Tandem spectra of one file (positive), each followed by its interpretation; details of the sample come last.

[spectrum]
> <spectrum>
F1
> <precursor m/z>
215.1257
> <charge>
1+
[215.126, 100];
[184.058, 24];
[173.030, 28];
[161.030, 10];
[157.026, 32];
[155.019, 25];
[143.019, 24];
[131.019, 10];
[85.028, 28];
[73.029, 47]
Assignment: No formula scored well. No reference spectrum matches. Eluted at 14 s.

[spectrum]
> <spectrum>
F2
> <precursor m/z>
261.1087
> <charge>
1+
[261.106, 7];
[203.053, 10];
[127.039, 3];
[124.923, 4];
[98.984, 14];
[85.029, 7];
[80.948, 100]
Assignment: Best ion formula, uncertain: C13H18NaO4+. Another ion of the same compound would help confirm this. Much of the strong signal is not assigned to this ion. Eluted at 14 s.

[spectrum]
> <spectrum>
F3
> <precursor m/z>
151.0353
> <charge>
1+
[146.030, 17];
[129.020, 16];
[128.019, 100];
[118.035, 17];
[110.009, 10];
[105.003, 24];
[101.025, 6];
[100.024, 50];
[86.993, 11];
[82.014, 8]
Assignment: Likely magnesium adduct ion: MgC5H7N2O2+. Eluted at 14 s.

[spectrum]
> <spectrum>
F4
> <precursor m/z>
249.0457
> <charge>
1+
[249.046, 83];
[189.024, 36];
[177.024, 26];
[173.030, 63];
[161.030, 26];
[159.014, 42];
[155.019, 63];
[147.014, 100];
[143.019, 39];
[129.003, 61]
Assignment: Losses from the precursor: C2H4O2 to 189.024. Tentative formulas, best first: C6H9N4O7+ (score 0.15, explains 87%). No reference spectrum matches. Eluted at 16 s.

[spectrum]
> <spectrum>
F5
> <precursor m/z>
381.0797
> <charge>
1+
[381.078, 100] precursor;
[261.046, 9];
[232.034, 7] C10H9NaO5+•;
[200.044, 30] C10H9NaO3+•;
[196.024, 10];
[191.039, 16];
[173.030, 7] C3H9O8+;
[161.029, 7];
[143.019, 7] C2H7O7+;
[85.029, 11] C4H5O2+
Assignment: Best ion formula, uncertain: C15H18NaO10+. A better scan would help confirm this. Eluted at 16 s.

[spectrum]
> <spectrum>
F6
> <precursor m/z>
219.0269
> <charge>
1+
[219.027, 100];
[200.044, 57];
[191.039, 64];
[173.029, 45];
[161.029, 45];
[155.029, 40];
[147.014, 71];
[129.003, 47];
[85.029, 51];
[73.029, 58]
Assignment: Best ion formula, uncertain: C6H12KO6+. A better scan would help confirm this. Much of the strong signal is not assigned to this ion. Eluted at 16 s.

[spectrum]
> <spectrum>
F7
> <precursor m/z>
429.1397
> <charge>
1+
[429.137, 100] precursor;
[267.084, 20] C11H16NaO6+;
[263.061, 28] C6H15O11+;
[249.046, 14] C5H13O11+;
[233.051, 9] C5H13O10+;
[205.047, 11] C9H10NaO4+;
[203.040, 21] C4H11O9+;
[173.030, 12] C3H9O8+;
[155.019, 9] C3H7O7+;
[143.019, 9] C2H7O7+
Assignment: Best ion formula, uncertain: C17H26NaO11+. A better scan would help confirm this. Eluted at 17 s.
Candidates for C17H26O11 [M+Na]+, with the chance of each: 0.34 COc1cc(C(O)C(O)CO)cc(OC)c1OC1OC(CO)C(O)C(O)C1O; 0.66 other

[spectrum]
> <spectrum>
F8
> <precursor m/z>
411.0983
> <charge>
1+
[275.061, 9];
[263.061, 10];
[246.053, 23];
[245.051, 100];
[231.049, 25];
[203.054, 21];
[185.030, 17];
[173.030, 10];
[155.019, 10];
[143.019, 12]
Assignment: Tentative formulas, best first: C15H25O9P2+ (score 0.30, explains 97%). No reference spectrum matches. Eluted at 18 s.

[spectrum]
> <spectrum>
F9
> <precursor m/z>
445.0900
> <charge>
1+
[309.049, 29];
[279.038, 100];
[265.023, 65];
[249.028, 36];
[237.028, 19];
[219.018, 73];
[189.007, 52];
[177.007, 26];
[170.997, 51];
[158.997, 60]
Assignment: Tentative formulas, best first: C17H21N2O10S+ (score 0.26, explains 97%). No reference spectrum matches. Eluted at 18 s.

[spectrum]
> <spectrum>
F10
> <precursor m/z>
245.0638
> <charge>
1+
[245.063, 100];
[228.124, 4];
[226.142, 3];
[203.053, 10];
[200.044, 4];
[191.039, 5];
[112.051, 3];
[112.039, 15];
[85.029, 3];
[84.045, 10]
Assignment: Losses from the precursor: C2H2O to 203.053, CH3NO to 200.044. Low-mass fragments fit 112.039 C5H6NO2+, 85.029 C4H5O2+, 84.045 C4H6NO+. Possible markers: 84.045 (glutamate or glutamine fragment). No formula scored well. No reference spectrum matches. Eluted at 19 s.

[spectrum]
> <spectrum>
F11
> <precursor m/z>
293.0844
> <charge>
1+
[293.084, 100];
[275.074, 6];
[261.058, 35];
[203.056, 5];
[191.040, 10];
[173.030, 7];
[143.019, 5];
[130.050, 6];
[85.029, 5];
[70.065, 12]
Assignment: Losses from the precursor: H2O to 275.074, CH4O to 261.058. Low-mass fragments fit 130.050 C5H8NO3+, 85.029 C4H5O2+, 70.065 C4H8N+. Possible markers: 70.065 (proline immonium). No formula scored well. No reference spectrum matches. Eluted at 19 s.

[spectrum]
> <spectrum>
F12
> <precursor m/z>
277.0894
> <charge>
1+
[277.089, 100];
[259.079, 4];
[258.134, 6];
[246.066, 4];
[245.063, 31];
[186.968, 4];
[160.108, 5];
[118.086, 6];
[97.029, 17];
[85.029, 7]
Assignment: Losses from the precursor: H2O to 259.079, CH4O to 245.063. Low-mass fragments fit 118.086 C5H12NO2+, 85.029 C4H5O2+. No formula scored well. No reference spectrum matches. Eluted at 19 s.

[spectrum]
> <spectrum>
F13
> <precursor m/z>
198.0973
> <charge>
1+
[193.002, 25];
[181.050, 36];
[180.066, 22];
[174.992, 31];
[152.071, 28];
[145.050, 53] C6H9O4+ (loss of 2 H2O + NH3);
[127.039, 51] C6H7O3+ (loss of H9NO3);
[112.039, 54] C5H6NO2+ (loss of CH10O4);
[87.044, 55] C4H7O2+;
[85.029, 100] C4H5O2+
Assignment: Best ion formula, uncertain: C6H16NO6+. Eluted at 20 s.

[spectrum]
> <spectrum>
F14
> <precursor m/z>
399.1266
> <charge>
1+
[399.126, 100] precursor;
[237.074, 3] C10H14NaO5+;
[115.039, 14] C5H7O3+;
[111.044, 3] C6H7O2+;
[101.060, 2] C5H9O2+;
[97.028, 13] C5H5O2+;
[85.101, 2] C6H13+;
[85.028, 4] C4H5O2+;
[71.086, 3] C5H11+;
[69.034, 2] C4H5O+
Assignment: Ion C16H24NaO10+, likely [M+Na]+ of C16H24O10; structure open. A better scan would help confirm this. Eluted at 20 s.
Candidates for C16H24O10 [M+Na]+, with the chance of each: 0.16 loganic acid, CC1C(O)CC2C(C(=O)O)=COC(OC3OC(CO)C(O)C(O)C3O)C21; 0.84 other

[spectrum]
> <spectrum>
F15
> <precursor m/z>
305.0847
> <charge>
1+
[305.084, 79] precursor;
[288.145, 20];
[205.001, 31];
[193.002, 54];
[174.991, 64];
[143.034, 100] C6H7O4+;
[127.039, 23] C6H7O3+;
[125.024, 62] C6H5O3+;
[97.028, 35] C5H5O2+;
[85.028, 34] C4H5O2+
Assignment: Ion C10H18NaO9+, likely [M+Na]+ of C10H18O9; structure open. A better scan would help confirm this. Eluted at 21 s.

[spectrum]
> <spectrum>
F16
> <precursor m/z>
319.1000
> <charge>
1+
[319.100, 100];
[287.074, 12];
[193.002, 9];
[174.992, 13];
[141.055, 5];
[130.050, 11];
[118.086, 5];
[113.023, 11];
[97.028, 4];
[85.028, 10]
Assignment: Losses from the precursor: CH4O to 287.074. Low-mass fragments fit 130.050 C5H8NO3+, 118.086 C5H12NO2+, 113.023 C5H5O3+, 85.028 C4H5O2+. No formula scored well. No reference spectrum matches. Eluted at 21 s.

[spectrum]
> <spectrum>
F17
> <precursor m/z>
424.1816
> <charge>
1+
[228.095, 10];
[227.092, 91] C11H15O5+;
[210.085, 6];
[209.081, 62] C11H13O4+;
[178.058, 7];
[177.055, 71] C10H9O3+;
[168.074, 11];
[167.070, 100] C9H11O3+;
[149.060, 12] C9H9O2+;
[85.029, 6] C4H5O2+
Assignment: Tentatively COc1cc(C(O)C(CO)OC2OC(CO)C(O)C(O)C2O)cc(OC)c1O or a related isomer (C17H26O11, [M+NH4]+). Eluted at 21 s.
Candidates for C17H26O11 [M+NH4]+, with the chance of each: 0.15 COc1cc(C(O)C(O)CO)cc(OC)c1OC1OC(CO)C(O)C(O)C1O; 0.13 COc1cc(C(O)C(CO)OC2OC(CO)C(O)C(O)C2O)cc(OC)c1O; 0.12 COc1cc(C(OC2OC(CO)C(O)C(O)C2O)C(O)CO)cc(OC)c1O; 0.03 COc1cc(C(O)C(O)COC2OC(CO)C(O)C(O)C2O)cc(OC)c1O; 0.57 other

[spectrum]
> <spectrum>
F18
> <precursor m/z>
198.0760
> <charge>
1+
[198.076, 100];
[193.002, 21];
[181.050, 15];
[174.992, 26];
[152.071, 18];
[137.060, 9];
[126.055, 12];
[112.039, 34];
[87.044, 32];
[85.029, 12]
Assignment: Likely calcium adduct ion: CaC3H16N3O4+. Eluted at 21 s.

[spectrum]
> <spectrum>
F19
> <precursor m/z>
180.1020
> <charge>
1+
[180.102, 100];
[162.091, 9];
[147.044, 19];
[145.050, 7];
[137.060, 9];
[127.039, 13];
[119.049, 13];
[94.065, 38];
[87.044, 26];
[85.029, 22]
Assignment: Losses from the precursor: H2O to 162.091. Tentative formulas, best first: C10H14NO2+ (score 0.77, explains 68%). The first would be C10H13NO2 as [M+H]+. Under C10H14NO2+: fragments: 162.091 C10H12NO+, 137.060 C8H9O2+, 119.049 C8H7O+, 94.065 C6H8N+, 87.044 C4H7O2+, 85.029 C4H5O2+. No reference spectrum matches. Eluted at 22 s.

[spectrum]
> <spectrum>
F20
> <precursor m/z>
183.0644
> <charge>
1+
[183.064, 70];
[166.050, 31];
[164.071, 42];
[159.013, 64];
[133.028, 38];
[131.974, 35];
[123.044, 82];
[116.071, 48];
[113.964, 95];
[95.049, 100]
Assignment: Losses from the precursor: C2H4O2 to 123.044. No formula scored well. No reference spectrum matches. Eluted at 23 s.

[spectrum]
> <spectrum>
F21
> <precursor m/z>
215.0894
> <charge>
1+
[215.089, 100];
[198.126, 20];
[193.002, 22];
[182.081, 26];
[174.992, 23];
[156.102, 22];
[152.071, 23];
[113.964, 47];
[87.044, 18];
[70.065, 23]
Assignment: Low-mass fragments fit 87.044 C4H7O2+, 70.065 C4H8N+. Possible markers: 70.065 (proline immonium). No formula scored well. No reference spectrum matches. Eluted at 23 s.

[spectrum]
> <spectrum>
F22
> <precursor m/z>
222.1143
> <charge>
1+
[222.113, 100] precursor;
[204.102, 8] C12H14NO2+ (loss of H2O);
[187.061, 10];
[169.086, 8] C9H13O3+ (loss of C3H3N);
[141.055, 10] C7H9O3+ (loss of C5H7N);
[136.076, 51] C8H10NO+ (loss of C4H6O2);
[129.055, 14] C6H9O3+ (loss of C6H7N);
[111.044, 10] C6H7O2+;
[109.065, 8] C7H9O+;
[87.044, 51] C4H7O2+
Assignment: Ion C12H16NO3+, likely [M+H]+ of C12H15NO3; structure open. Eluted at 23 s.

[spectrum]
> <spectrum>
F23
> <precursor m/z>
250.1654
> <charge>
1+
[215.091, 33];
[197.081, 60];
[151.075, 30] C9H11O2+ (loss of C2H13NO3);
[137.060, 28] C8H9O2+;
[127.039, 29] C6H7O3+;
[109.065, 32] C7H9O+;
[97.065, 24] C6H9O+;
[87.044, 43] C4H7O2+;
[83.049, 27] C5H7O+;
[59.050, 100] C3H7O+
Assignment: Best ion formula, uncertain: C11H24NO5+. Eluted at 23 s.

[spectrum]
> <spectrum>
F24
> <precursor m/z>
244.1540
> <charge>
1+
[244.155, 100] precursor;
[226.144, 38] C12H20NO3+ (loss of H2O);
[217.038, 58];
[187.028, 24];
[174.113, 38] C8H16NO3+ (loss of C4H6O);
[156.102, 30] C8H14NO2+ (loss of C4H8O2);
[153.055, 53];
[112.087, 27];
[99.044, 44] C5H7O2+;
[70.065, 33] C4H8N+
Assignment: Best ion formula, uncertain: C12H22NO4+. Eluted at 24 s.

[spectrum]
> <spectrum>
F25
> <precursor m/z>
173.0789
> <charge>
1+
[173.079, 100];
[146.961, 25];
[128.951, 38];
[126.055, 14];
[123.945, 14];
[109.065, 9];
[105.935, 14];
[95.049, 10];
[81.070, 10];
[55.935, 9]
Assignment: Best ion formula, uncertain: C6H14NaO4+. A better scan would help confirm this. Eluted at 24 s.

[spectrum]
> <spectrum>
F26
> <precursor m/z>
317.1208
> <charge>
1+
[317.120, 100] precursor;
[217.039, 6];
[203.053, 27] C6H12NaO6+;
[200.092, 4];
[199.028, 4];
[187.027, 2];
[174.992, 2];
[150.063, 13];
[149.060, 11] C9H9O2+;
[118.086, 5]
Assignment: Ion C12H22NaO8+, likely [M+Na]+ of C12H22O8; structure open. Eluted at 24 s.

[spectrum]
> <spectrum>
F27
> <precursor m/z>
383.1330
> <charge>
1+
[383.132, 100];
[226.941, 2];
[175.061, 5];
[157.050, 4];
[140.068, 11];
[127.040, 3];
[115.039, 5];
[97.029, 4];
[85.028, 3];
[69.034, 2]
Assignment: Low-mass fragments fit 127.040 C6H7O3+, 115.039 C5H7O3+, 85.028 C4H5O2+. No formula scored well. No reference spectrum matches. Eluted at 24 s.

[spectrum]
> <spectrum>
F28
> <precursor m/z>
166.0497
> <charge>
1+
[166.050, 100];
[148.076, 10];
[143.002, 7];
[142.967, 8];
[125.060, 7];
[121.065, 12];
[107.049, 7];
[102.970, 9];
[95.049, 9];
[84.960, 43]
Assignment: Ion C8H8NO3+, likely [M+H]+ of C8H7NO3; structure open. Eluted at 24 s.

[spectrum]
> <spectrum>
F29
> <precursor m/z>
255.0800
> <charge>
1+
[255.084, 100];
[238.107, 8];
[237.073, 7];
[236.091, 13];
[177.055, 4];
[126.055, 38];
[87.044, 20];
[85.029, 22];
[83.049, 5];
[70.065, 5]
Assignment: Tentative formulas, best first: C11H15N2O3S+ (score 0.78, explains 72%). The first would be C11H14N2O3S as [M+H]+. Under C11H15N2O3S+: main product ions: 177.055 C10H9O3+, 126.055 C6H8NO2+, 87.044 C4H7O2+, 85.029 C4H5O2+, 83.049 C5H7O+, 70.065 C4H8N+. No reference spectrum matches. Eluted at 24 s.

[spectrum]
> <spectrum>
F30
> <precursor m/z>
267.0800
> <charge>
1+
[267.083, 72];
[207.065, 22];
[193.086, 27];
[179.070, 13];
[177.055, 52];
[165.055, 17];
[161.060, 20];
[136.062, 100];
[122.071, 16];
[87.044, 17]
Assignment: Low-mass fragments fit 87.044 C4H7O2+. No formula scored well. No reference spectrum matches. Eluted at 25 s.

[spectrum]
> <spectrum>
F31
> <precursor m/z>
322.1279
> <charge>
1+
[322.128, 100] precursor;
[160.076, 69] C10H10NO+;
[144.081, 12] C10H10N+;
[142.067, 19];
[141.055, 17] C7H9O3+;
[110.032, 8];
[109.029, 12] C6H5O2+;
[97.029, 9] C5H5O2+;
[85.029, 15] C4H5O2+;
[69.034, 7] C4H5O+
Assignment: Ion C16H20NO6+, likely [M+H]+ of C16H19NO6; structure open. Eluted at 25 s.

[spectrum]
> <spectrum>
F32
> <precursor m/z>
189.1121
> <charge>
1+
[153.091, 44] C9H13O2+ (loss of 2 H2O);
[142.123, 20];
[124.076, 15];
[113.060, 17] C6H9O2+ (loss of C3H8O2);
[111.081, 17] C7H11O+ (loss of C2H6O3);
[109.065, 39] C7H9O+ (loss of C2H8O3);
[95.049, 100] C6H7O+ (loss of C3H10O3);
[93.070, 16] C7H9+ (loss of C2H8O4);
[87.044, 16] C4H7O2+;
[84.045, 15]
Assignment: Ion C9H17O4+, likely [M+H]+ of C9H16O4; structure open. Eluted at 26 s.

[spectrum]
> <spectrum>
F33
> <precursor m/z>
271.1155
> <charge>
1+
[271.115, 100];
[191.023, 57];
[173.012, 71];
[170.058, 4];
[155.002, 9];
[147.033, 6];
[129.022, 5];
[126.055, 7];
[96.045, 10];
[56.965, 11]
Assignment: Likely inorganic or metal-containing ion. A better scan would help confirm this. Eluted at 26 s.

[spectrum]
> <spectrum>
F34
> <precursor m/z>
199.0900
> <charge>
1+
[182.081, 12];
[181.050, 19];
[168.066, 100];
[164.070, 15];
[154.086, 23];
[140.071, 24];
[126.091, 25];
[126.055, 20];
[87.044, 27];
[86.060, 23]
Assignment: Low-mass fragments fit 86.060 C4H8NO+. No formula scored well. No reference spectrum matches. Eluted at 26 s.

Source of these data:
Organism: Homo sapiens
MS platform: Q Exactive
Sample metadata: material: arm skin swab; extract: ethanol-water (9:1); method: C18 reverse phase, positive ESI, Q Exactive; time: day 3
